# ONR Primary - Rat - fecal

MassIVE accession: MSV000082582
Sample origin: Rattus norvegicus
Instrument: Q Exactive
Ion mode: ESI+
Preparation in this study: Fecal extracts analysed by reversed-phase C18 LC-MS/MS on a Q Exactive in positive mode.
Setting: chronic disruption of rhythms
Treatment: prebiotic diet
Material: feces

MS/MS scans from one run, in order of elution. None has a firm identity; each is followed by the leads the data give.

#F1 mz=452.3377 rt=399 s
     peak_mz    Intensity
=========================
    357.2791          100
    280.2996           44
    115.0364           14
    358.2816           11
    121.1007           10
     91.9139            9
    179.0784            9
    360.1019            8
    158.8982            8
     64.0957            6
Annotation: Best ion formula, uncertain: C26H46NO5+.
Peak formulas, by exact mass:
  121.1007: C9H13+
  280.2996: C19H38N+
  357.2791: C24H37O2+ (C2H9NO3 lost)

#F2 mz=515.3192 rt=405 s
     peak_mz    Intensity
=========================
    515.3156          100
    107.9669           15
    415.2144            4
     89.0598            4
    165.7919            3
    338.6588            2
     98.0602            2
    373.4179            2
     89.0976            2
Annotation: Low-mass fragments fit 98.0602 C5H8NO+, 89.0598 C4H9O2+.

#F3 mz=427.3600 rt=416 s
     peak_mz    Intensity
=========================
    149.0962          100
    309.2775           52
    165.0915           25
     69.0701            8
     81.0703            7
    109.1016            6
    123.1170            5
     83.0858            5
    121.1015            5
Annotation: Best ion formula, uncertain: C25H48NO4+. What was isolated is the M+1 isotope of that ion.
